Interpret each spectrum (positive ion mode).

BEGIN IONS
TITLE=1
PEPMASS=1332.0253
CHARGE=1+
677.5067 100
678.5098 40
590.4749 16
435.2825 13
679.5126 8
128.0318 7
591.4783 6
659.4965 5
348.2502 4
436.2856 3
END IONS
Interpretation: Composition C74H140N4NaO14+; not identified further. This ion alone may not settle the call. Much of the strong signal is not assigned to this ion. Observed at 727 s.

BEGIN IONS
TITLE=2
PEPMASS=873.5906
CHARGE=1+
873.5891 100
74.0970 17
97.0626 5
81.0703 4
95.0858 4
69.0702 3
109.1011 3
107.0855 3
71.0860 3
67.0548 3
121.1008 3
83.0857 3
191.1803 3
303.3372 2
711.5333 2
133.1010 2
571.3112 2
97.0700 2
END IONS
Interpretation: Low-mass fragments fit 109.1011 C8H13+, 107.0855 C8H11+, 95.0858 C7H11+, 83.0857 C6H11+, 81.0703 C6H9+, 71.0860 C5H11+, 69.0702 C5H9+, 67.0548 C5H7+. Formula: undetermined. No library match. Observed at 731 s.

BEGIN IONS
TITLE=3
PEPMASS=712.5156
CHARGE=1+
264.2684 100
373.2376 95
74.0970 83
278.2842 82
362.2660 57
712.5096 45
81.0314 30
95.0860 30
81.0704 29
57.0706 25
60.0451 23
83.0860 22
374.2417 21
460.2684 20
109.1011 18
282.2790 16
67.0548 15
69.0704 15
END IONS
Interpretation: Low-mass fragments fit 109.1011 C8H13+, 95.0860 C7H11+, 83.0860 C6H11+, 81.0704 C6H9+, 69.0704 C5H9+. Formula: undetermined. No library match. Observed at 729 s.

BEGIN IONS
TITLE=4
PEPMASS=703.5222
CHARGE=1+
136.0618 100
703.5235 51 C39H72N2NaO7+ precursor
164.0931 16
435.2827 11 C22H40N2NaO5+
128.0319 9 C3H7NNaO3+
616.4905 9 C36H67NNaO5+ (C3H5NO2 lost)
74.0970 5 C4H12N+
617.4938 5
137.0664 4
348.2509 4 C19H35NNaO3+
436.2859 4
165.0968 4
END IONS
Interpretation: Tentatively CCCCCCCC=CCCCCCCCC(=O)OC(CCCCCCCC)CCCCCCCC(=O)NCC(=O)NC(CO)C(=O)O or a related isomer (C39H72N2O7, [M+Na]+). This ion alone may not settle the call. Confidence 0.52. Observed at 727 s.

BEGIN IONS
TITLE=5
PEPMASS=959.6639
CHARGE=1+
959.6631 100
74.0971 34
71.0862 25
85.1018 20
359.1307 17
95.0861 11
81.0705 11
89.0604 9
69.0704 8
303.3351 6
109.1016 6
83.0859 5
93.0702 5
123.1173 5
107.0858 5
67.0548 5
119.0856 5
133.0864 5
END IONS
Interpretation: Low-mass fragments fit 119.0856 C9H11+, 109.1016 C8H13+, 107.0858 C8H11+, 95.0861 C7H11+, 93.0702 C7H9+, 83.0859 C6H11+, 69.0704 C5H9+. Formula: undetermined. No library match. Observed at 732 s.

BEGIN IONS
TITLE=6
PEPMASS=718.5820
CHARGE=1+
538.5194 100 C34H68NO3+
194.0672 87
266.2841 59 C18H36N+
150.0775 55
74.0970 53 C4H12N+
284.2947 52 C18H38NO+
60.0451 48 C2H6NO+
539.5235 44
81.0704 41 C6H9+
95.0860 40 C7H11+
57.0706 34 C4H9+
83.0862 27 C6H11+
69.0705 26 C5H9+
67.0548 24 C5H7+
109.1012 21 C8H13+
272.2586 20 C16H34NO2+
97.1017 18 C7H13+
71.0861 18 C5H11+
END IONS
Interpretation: Likely the lipid HexCer 34:0;O3 (C40H79NO9, [M+H]+). Confidence 0.75. Observed at 729 s.

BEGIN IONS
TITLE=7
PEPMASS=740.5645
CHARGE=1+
740.5637 100 C40H79NNaO9+ precursor
74.0970 60 C4H12N+
57.0705 49 C4H9+
71.0861 36 C5H11+
85.1017 26 C6H13+
59.0498 19 C3H7O+
95.0859 11 C7H11+
97.1015 9 C7H13+
69.0706 8 C5H9+
81.0705 7 C6H9+
83.0858 7 C6H11+
117.0912 6 C6H13O2+
67.0548 5 C5H7+
89.0600 5
145.0608 4
404.3509 4 C24H47NNaO2+
93.0704 4 C7H9+
60.0450 4 C2H6NO+
END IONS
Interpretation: Likely the lipid HexCer 34:0;O3 (C40H79NO9, [M+Na]+). This ion alone may not settle the call. Confidence 0.70. Observed at 728 s.

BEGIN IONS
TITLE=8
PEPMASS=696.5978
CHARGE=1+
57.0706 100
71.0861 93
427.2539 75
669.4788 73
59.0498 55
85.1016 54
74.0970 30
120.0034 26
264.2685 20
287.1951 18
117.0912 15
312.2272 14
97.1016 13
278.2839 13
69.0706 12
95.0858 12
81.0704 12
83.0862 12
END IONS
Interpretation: Low-mass fragments fit 117.0912 C6H13O2+, 97.1016 C7H13+, 95.0858 C7H11+, 85.1016 C6H13+, 74.0970 C4H12N+. Formula: undetermined. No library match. Observed at 729 s.

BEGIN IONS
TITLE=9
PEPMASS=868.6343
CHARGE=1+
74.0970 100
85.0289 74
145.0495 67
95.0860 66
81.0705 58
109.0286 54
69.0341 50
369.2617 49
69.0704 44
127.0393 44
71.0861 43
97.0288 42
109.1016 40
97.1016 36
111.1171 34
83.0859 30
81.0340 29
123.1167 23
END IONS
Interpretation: Low-mass fragments fit 145.0495 C6H9O4+, 127.0393 C6H7O3+, 111.1171 C8H15+, 109.1016 C8H13+, 109.0286 C6H5O2+, 97.1016 C7H13+, 97.0288 C5H5O2+, 95.0860 C7H11+, 85.0289 C4H5O2+, 83.0859 C6H11+, 81.0340 C5H5O+, 69.0704 C5H9+. Formula: undetermined. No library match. Observed at 732 s.

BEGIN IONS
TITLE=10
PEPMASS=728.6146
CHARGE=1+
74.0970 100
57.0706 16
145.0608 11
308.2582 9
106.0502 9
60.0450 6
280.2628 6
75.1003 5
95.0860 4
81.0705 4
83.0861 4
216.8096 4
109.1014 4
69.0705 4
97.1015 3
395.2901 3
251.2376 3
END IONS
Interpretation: Low-mass fragments fit 145.0608 C5H9N2O3+, 106.0502 C3H8NO3+. Formula: undetermined. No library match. Observed at 730 s.

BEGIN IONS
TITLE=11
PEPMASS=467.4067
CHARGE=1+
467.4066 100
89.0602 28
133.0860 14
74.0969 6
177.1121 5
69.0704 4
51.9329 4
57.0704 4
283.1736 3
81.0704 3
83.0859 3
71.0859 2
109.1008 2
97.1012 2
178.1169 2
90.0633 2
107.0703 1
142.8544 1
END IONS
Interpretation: Low-mass fragments fit 109.1008 C8H13+, 107.0703 C4H11O3+, 97.1012 C7H13+, 89.0602 C4H9O2+, 83.0859 C6H11+, 74.0969 C4H12N+, 71.0859 C5H11+, 69.0704 C5H9+. Often a marker: 89.0602 (polyethylene glycol unit); isomers are possible. Formula: undetermined. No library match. Observed at 728 s.

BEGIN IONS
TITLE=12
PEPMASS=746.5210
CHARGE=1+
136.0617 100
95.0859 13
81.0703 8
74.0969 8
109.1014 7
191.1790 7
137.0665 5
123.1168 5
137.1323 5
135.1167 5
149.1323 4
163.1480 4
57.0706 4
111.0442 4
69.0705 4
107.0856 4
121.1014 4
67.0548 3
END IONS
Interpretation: Low-mass fragments fit 137.1323 C10H17+, 136.0617 C5H6N5+, 109.1014 C8H13+, 95.0859 C7H11+, 81.0703 C6H9+, 74.0969 C4H12N+. Often a marker: 136.0617 (protonated adenine); isomers are possible. Formula: undetermined. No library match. Observed at 728 s.

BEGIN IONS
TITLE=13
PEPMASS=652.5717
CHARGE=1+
145.0607 100
106.0501 66
280.2633 48 C18H34NO+
308.2581 39 C19H34NO2+
60.0450 29
395.2902 26
97.1016 23 C7H13+
251.2367 22 C17H31O+
57.0706 21 C4H9+
413.3007 19
233.2262 19 C17H29+
83.0860 18 C6H11+
95.0859 18 C7H11+
71.0861 18 C5H11+
81.0704 17 C6H9+
69.0705 16 C5H9+
116.0344 14
326.2686 14 C19H36NO3+
END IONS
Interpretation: Composition C36H78NO8+; not identified further. This scan alone may not settle the call. Confidence 0.93. Observed at 728 s.

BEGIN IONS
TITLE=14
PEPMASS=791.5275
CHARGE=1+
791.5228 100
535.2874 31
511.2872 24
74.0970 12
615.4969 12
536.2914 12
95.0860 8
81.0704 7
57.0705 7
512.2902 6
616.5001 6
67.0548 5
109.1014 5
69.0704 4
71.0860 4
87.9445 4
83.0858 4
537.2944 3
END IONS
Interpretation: Mass differences fit C6H8O6 to 615.4969. Low-mass fragments fit 109.1014 C8H13+, 95.0860 C7H11+, 83.0858 C6H11+, 71.0860 C5H11+, 69.0704 C5H9+. Formula: undetermined. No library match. Observed at 730 s.

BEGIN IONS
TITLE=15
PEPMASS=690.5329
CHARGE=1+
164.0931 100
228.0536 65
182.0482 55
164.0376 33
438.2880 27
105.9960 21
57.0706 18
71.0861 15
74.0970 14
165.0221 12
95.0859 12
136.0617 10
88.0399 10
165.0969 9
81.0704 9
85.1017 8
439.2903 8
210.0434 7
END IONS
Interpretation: Low-mass fragments fit 164.0931 C7H10N5+, 136.0617 C5H6N5+, 95.0859 C7H11+, 88.0399 C3H6NO2+, 81.0704 C6H9+. Formula: undetermined. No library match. Observed at 730 s.

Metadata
Source given for the study: environmental samples
MS platform: Q Exactive HF
Preparation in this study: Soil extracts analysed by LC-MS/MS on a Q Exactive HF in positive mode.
Setting: forest
Method: positive mode LC-MS/MS, Q Exactive HF
Material: forest soil
Data set: Tuebingen Forest Soil Meta-Metabolome
